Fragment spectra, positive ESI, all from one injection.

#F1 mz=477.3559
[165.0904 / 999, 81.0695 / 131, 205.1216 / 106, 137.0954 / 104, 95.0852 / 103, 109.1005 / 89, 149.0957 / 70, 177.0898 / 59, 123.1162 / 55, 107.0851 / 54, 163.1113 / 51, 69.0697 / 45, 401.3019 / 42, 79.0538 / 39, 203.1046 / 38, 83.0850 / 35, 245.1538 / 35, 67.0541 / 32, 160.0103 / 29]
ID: Ion C29H49O5+, likely [M+H]+ of C29H48O5; structure open. Likely class: Prenol lipids. Observed at 7.6 min.
Peaks:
69.0697: C5H9+
81.0695: C6H9+
95.0852: C7H11+
107.0851: C8H11+
109.1005: C8H13+
123.1162: C9H15+
137.0954: C9H13O+
149.0957: C10H13O+
163.1113: C11H15O+
165.0904: C10H13O2+
205.1216: C13H17O2+

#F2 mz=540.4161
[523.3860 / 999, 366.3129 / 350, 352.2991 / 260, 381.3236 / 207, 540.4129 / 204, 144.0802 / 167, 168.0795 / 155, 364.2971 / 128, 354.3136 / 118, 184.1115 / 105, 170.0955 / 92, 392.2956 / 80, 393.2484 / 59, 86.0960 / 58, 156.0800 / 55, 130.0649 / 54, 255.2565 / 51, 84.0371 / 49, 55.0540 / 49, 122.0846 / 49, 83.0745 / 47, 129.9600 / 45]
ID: Ranked ion formulas (unconfirmed): C33H54N3O3+, score 0.82. Assuming C33H54N3O3+: main product ions: 523.3860 C33H51N2O3+, 392.2956 C27H38NO+, 354.3136 C25H40N+, 352.2991 C25H38N+, 184.1115 C13H14N+, 170.0955 C12H12N+, 156.0800 C11H10N+, 144.0802 C10H10N+, 130.0649 C9H8N+, 86.0960 C5H12N+, 55.0540 C4H7+. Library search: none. Observed at 7.4 min.

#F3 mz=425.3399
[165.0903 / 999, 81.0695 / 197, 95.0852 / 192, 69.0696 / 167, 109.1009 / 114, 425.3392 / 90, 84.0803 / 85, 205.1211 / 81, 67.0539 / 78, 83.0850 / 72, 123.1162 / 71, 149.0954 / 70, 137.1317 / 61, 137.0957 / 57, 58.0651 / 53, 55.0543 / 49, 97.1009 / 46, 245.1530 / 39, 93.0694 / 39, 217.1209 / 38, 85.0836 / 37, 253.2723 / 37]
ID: Tentative composition C29H45O2+. Possibly formed in the source. Observed at 7.5 min.
Peaks:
55.0543: C4H7+
67.0539: C5H7+
69.0696: C5H9+
81.0695: C6H9+
83.0850: C6H11+
95.0852: C7H11+
97.1009: C7H13+
109.1009: C8H13+
123.1162: C9H15+
137.0957: C9H13O+
137.1317: C10H17+
149.0954: C10H13O+
165.0903: C10H13O2+
205.1211: C13H17O2+
425.3392: C29H45O2+ precursor

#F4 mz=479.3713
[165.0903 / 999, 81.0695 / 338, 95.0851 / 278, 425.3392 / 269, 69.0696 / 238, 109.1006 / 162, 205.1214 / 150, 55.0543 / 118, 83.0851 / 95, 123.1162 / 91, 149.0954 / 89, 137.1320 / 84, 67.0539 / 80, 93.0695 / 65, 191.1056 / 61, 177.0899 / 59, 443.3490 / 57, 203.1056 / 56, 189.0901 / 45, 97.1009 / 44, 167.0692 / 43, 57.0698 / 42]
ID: Tentatively Cc1c(C)c2c(c(C)c1O)CCC(C)(CCCC(C)CCCC(C)(O)CCC(O)C(C)(C)O)O2 or a related isomer (C29H50O5, [M+H]+). Likely class: Prenol lipids. Observed at 7.6 min.
Peaks:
55.0543: C4H7+
57.0698: C4H9+
67.0539: C5H7+
69.0696: C5H9+
81.0695: C6H9+
83.0851: C6H11+
93.0695: C7H9+
95.0851: C7H11+
97.1009: C7H13+
109.1006: C8H13+
123.1162: C9H15+
137.1320: C10H17+
149.0954: C10H13O+
165.0903: C10H13O2+
167.0692: C9H11O3+
177.0899: C11H13O2+
189.0901: C12H13O2+
191.1056: C12H15O2+
203.1056: C13H15O2+
205.1214: C13H17O2+
425.3392: C29H45O2+
Structure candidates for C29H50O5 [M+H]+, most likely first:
0.12 Cc1c(C)c2c(c(C)c1O)CCC(C)(CCCC(C)CCCC(C)(O)CCC(O)C(C)(C)O)O2
0.06 CCC(O)C(O)CCC(C)(O)CCCC(C)CCCC1(C)CCc2c(C)c(O)c(C)c(C)c2O1
0.04 Cc1c(C)c2c(c(C)c1O)CCC(C)(CCCC(CO)CCCC(CO)CCCC(C)CO)O2
0.78 none of these

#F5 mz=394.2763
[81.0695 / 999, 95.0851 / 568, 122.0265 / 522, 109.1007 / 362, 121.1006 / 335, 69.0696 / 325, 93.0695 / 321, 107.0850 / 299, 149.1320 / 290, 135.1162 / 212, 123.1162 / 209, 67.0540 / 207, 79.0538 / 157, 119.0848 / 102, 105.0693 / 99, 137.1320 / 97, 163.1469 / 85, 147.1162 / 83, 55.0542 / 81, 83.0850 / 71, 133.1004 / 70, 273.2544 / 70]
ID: Tentatively S-geranylgeranyl-cysteine, CC(C)=CCCC(C)=CCCC(C)=CCCC(C)=CCSCC(N)C(=O)O (C23H39NO2S, [M+H]+). Likely class: Prenol lipids. Observed at 7.4 min.
Peaks:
55.0542: C4H7+
67.0540: C5H7+
69.0696: C5H9+
79.0538: C6H7+
81.0695: C6H9+
83.0850: C6H11+
93.0695: C7H9+
95.0851: C7H11+
105.0693: C8H9+
107.0850: C8H11+
109.1007: C8H13+
119.0848: C9H11+
121.1006: C9H13+
122.0265: C3H8NO2S+
123.1162: C9H15+
133.1004: C10H13+
135.1162: C10H15+
137.1320: C10H17+
147.1162: C11H15+
149.1320: C11H17+
Structure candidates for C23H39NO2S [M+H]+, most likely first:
0.59 S-geranylgeranyl-cysteine, CC(C)=CCCC(C)=CCCC(C)=CCCC(C)=CCSCC(N)C(=O)O
0.06 CC(C)=CCCC(C)=CCC(C=C(C)CCC=C(C)C)SCC(N)C(=O)O
0.05 CC(C)=CCCC(C)=CCCC(C)=CCCC(C)=CCNC(CS)C(=O)O
0.03 CC(C)=CCCC(C)=CCCC(C)=CCCC(C)=CCOC(=O)C(N)CS
0.27 none of these

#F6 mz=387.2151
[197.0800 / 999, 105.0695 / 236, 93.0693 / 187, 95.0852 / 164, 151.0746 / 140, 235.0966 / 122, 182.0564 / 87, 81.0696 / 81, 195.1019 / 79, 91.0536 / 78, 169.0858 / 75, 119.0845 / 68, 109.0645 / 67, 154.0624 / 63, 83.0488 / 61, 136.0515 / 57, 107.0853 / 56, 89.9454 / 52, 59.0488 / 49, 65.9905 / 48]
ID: Tentative composition C21H32NaO5+. This ion alone may not settle the call. Observed at 7.6 min.
Peaks:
59.0488: C3H7O+
81.0696: C6H9+
83.0488: C5H7O+
91.0536: C7H7+
93.0693: C7H9+
95.0852: C7H11+
105.0695: C8H9+
107.0853: C8H11+
109.0645: C7H9O+
119.0845: C9H11+
151.0746: C9H11O2+
169.0858: C9H13O3+
195.1019: C11H15O3+
197.0800: C10H13O4+
235.0966: C13H15O4+

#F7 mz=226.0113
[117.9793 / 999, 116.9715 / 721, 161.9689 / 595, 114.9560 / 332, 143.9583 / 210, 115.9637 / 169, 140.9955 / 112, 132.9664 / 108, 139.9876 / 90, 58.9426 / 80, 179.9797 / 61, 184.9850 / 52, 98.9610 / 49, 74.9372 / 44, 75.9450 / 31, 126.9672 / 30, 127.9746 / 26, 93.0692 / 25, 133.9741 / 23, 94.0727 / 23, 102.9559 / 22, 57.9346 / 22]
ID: Reads as inorganic or metal-containing ion. Observed at 7.4 min.

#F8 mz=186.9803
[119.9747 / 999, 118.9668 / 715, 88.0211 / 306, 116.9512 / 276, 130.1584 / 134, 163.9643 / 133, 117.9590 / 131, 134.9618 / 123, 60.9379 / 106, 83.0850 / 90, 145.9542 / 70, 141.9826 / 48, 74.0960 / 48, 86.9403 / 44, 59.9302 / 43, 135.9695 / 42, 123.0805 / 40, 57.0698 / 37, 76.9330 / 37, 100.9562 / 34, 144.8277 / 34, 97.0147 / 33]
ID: Reads as inorganic or metal-containing ion. Observed at 7.6 min.

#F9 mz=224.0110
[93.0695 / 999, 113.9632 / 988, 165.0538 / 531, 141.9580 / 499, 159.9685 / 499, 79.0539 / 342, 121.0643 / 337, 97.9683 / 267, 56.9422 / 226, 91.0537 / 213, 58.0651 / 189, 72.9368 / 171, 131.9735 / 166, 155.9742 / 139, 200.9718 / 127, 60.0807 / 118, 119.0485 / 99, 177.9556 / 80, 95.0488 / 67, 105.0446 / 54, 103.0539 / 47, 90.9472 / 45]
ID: Reads as inorganic or metal-containing ion. Observed at 7.5 min.

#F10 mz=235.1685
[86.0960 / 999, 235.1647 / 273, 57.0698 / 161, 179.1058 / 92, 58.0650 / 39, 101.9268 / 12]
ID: Fragments with one fitting formula: 86.0960 C5H12N+, 57.0698 C4H9+. Commonly read as 86.0960 (leucine or isoleucine immonium), though other structures fit. No confident formula. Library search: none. Observed at 7.4 min.

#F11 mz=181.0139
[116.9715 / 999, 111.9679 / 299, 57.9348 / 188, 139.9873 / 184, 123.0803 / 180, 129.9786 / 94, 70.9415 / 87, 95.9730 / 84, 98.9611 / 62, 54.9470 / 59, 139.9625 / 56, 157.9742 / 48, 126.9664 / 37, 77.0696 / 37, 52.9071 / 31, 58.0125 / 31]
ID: Reads as inorganic or metal-containing ion. Observed at 7.5 min.

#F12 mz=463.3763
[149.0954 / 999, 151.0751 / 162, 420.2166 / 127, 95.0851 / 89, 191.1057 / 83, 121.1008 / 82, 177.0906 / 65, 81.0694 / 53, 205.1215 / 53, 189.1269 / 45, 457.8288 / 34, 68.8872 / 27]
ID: Ion C29H51O4+, likely [M+H]+ of C29H50O4; structure open. Likely class: Prenol lipids. Observed at 7.3 min.
Peaks:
81.0694: C6H9+
95.0851: C7H11+
121.1008: C9H13+
149.0954: C10H13O+
151.0751: C9H11O2+
177.0906: C11H13O2+
189.1269: C13H17O+
191.1057: C12H15O2+
205.1215: C13H17O2+
Structure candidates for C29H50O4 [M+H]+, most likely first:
0.23 Cc1c(C)c2c(c(C)c1O)CCC(C)(CCCC(C)CCCC(C)(O)CCCC(C)(C)O)O2
0.17 CC(=O)C12OC(C)(CCCC(C)CCCC(C)CCCC(C)C)CCC1(O)C(=O)C(C)=C2C
0.07 Alpha-Tocospiro A, CC(=O)C1(O)C(C)=C(C)C(=O)C12CCC(C)(CCCC(C)CCCC(C)CCCC(C)C)O2
0.04 Cc1c(C)c2c(c(C)c1O)CCC(C)(CCCC(C)CC(O)CC(C)CCCC(C)(C)O)O2
0.49 none of these

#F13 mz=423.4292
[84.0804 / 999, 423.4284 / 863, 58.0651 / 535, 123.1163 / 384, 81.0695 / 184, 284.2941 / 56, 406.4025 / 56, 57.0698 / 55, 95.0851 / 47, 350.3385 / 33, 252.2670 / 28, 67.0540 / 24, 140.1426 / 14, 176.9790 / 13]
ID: Likely N-(2,2,6,6-tetramethylpiperidin-4-yl)octadecanamide, CCCCCCCCCCCCCCCCCC(=O)NC1CC(C)(C)NC(C)(C)C1 or a close isomer (C27H54N2O, [M+H]+). Likely class: Fatty Acyls. Observed at 7.5 min.
Peaks:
57.0698: C4H9+
58.0651: C3H8N+
81.0695: C6H9+
84.0804: C5H10N+
95.0851: C7H11+
123.1163: C9H15+
284.2941: C18H38NO+
406.4025: C27H52NO+
423.4284: C27H55N2O+ precursor
Structure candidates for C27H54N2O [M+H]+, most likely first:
0.78 N-(2,2,6,6-tetramethylpiperidin-4-yl)octadecanamide, CCCCCCCCCCCCCCCCCC(=O)NC1CC(C)(C)NC(C)(C)C1
0.22 none of these

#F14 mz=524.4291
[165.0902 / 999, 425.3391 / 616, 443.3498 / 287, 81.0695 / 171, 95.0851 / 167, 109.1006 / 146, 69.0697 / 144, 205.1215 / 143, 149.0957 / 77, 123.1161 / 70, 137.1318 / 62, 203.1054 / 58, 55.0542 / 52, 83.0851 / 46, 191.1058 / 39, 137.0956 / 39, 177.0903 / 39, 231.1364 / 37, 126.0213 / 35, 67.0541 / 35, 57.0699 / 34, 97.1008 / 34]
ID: Ion C31H58NO5+, likely [M+NH4]+ of C31H54O5; structure open. Observed at 7.6 min.
Peaks:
55.0542: C4H7+
69.0697: C5H9+
81.0695: C6H9+
83.0851: C6H11+
95.0851: C7H11+
109.1006: C8H13+
123.1161: C9H15+
137.1318: C10H17+
149.0957: C10H13O+
165.0902: C10H13O2+
203.1054: C13H15O2+
205.1215: C13H17O2+
425.3391: C29H45O2+
443.3498: C29H47O3+

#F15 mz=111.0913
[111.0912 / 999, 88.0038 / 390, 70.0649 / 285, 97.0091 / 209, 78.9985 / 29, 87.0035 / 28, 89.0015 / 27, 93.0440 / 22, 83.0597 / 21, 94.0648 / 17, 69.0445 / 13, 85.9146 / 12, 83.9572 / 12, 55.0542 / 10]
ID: Composition C6H11N2+; not identified further. Observed at 7.2 min.

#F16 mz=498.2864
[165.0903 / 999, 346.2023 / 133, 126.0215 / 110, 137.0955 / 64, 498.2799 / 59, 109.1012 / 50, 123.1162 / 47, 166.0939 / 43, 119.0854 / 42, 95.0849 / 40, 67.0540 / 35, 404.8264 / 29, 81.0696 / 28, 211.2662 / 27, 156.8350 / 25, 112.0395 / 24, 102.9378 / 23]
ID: Ion C26H44NO6S+, likely [M+H]+ of C26H43NO6S; structure open. Likely class: Prenol lipids. Observed at 7.4 min.
Peaks:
109.1012: C8H13+
119.0854: C9H11+
123.1162: C9H15+
126.0215: C2H8NO3S+
137.0955: C9H13O+
165.0903: C10H13O2+
346.2023: C20H28NO4+
Structure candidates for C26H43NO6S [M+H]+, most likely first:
0.16 Cc1c(C)c2c(c(C)c1O)CCC(C)(CCCC(C)CCCC(C)C(=O)NCCS(=O)(=O)O)O2 (in silico)
0.84 none of these

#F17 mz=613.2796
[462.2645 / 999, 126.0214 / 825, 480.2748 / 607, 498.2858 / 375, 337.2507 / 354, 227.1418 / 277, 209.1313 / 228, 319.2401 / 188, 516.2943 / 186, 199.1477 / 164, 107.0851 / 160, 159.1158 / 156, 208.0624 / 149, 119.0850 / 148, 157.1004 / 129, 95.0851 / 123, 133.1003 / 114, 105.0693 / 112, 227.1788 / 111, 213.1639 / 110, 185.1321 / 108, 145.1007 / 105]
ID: Tentatively 3-Sulfocholyltaurine, CC(CCC(=O)NCCS(=O)(=O)O)C1CCC2C3C(O)CC4CC(OS(=O)(=O)O)CCC4(C)C3CC(O)C12C or a related isomer (C26H45NO10S2, [M+NH4]+). Likely class: Steroids and steroid derivatives. Observed at 7.3 min.
Peaks:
95.0851: C7H11+
105.0693: C8H9+
107.0851: C8H11+
119.0850: C9H11+
126.0214: C2H8NO3S+
133.1003: C10H13+
145.1007: C11H13+
157.1004: C12H13+
159.1158: C12H15+
185.1321: C14H17+
199.1477: C15H19+
208.0624: C13H8N2O+•
213.1639: C16H21+
227.1418: C16H19O+
227.1788: C17H23+
Structure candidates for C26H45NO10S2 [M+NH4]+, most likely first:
0.26 3-Sulfocholyltaurine, CC(CCC(=O)NCCS(=O)(=O)O)C1CCC2C3C(O)CC4CC(OS(=O)(=O)O)CCC4(C)C3CC(O)C12C
0.16 CC(CCC(=O)NCCS(=O)(=O)O)C1CCC2C3C(OS(=O)(=O)O)CC4CC(O)CCC4(C)C3CC(O)C12C
0.58 none of these

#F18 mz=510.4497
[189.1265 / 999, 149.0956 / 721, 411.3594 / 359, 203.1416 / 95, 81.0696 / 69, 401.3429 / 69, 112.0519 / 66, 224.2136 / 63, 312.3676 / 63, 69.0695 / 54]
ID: Fragments with one fitting formula: 81.0696 C6H9+, 69.0695 C5H9+. No confident formula. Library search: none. Observed at 7.4 min.

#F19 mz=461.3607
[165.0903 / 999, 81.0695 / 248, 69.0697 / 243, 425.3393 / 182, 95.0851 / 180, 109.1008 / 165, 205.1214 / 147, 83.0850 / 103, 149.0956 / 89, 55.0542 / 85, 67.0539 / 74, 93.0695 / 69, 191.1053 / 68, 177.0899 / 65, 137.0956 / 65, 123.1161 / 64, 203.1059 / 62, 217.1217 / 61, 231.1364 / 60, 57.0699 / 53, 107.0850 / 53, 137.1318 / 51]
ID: Tentatively 13'-carboxy-alpha-tocopherol, Cc1c(C)c2c(c(C)c1O)CCC(C)(CCCC(C)CCCC(C)CCCC(C)C(=O)O)O2 or a related isomer (C29H48O4, [M+H]+). Likely class: Prenol lipids. Observed at 7.6 min.
Peaks:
55.0542: C4H7+
57.0699: C4H9+
67.0539: C5H7+
69.0697: C5H9+
81.0695: C6H9+
83.0850: C6H11+
93.0695: C7H9+
95.0851: C7H11+
107.0850: C8H11+
109.1008: C8H13+
123.1161: C9H15+
137.0956: C9H13O+
137.1318: C10H17+
149.0956: C10H13O+
165.0903: C10H13O2+
177.0899: C11H13O2+
203.1059: C13H15O2+
205.1214: C13H17O2+
217.1217: C14H17O2+
425.3393: C29H45O2+
Structure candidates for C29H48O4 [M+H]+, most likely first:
0.32 13'-carboxy-alpha-tocopherol, Cc1c(C)c2c(c(C)c1O)CCC(C)(CCCC(C)CCCC(C)CCCC(C)C(=O)O)O2
0.68 none of these

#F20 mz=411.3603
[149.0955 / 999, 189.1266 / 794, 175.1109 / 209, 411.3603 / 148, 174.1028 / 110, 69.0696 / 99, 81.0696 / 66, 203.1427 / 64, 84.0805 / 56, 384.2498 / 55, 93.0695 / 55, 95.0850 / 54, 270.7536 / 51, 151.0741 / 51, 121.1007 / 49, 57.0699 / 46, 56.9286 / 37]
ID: Composition C29H47O+; not identified further. Likely class: Prenol lipids. Observed at 7.3 min.
Peaks:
57.0699: C4H9+
69.0696: C5H9+
81.0696: C6H9+
93.0695: C7H9+
95.0850: C7H11+
121.1007: C9H13+
149.0955: C10H13O+
175.1109: C12H15O+
189.1266: C13H17O+
203.1427: C14H19O+
411.3603: C29H47O+ precursor

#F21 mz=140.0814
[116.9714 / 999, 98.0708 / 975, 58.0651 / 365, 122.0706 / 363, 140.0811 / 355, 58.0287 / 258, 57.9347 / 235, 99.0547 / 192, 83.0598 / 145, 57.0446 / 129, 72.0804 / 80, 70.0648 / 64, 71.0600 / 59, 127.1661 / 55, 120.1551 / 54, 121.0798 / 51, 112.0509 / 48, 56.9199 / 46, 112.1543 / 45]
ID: Ion C6H10N3O+, likely [M+H]+ of C6H9N3O; structure open. Observed at 7.3 min.
Peaks:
57.0446: C2H5N2+
58.0287: C2H4NO+
58.0651: C3H8N+
70.0648: C4H8N+
71.0600: C3H7N2+
72.0804: C4H10N+
83.0598: C4H7N2+
98.0708: C4H8N3+
99.0547: C4H7N2O+
112.0509: C4H6N3O+
122.0706: C6H8N3+
140.0811: C6H10N3O+ precursor

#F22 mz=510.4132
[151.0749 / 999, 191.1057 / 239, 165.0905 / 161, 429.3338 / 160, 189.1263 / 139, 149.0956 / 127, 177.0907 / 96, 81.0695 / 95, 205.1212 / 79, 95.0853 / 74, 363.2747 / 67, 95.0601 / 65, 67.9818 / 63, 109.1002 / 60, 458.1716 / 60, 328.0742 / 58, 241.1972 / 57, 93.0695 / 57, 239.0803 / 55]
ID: Tentative composition C30H56NO5+. This scan alone may not settle the call. Observed at 7.5 min.
Peaks:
81.0695: C6H9+
93.0695: C7H9+
95.0853: C7H11+
109.1002: C8H13+
149.0956: C10H13O+
151.0749: C9H11O2+
165.0905: C10H13O2+
177.0907: C11H13O2+
189.1263: C13H17O+
191.1057: C12H15O2+
205.1212: C13H17O2+
429.3338: C28H45O3+

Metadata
Species: Mus musculus
Mass spectrometer: Q Exactive
Title: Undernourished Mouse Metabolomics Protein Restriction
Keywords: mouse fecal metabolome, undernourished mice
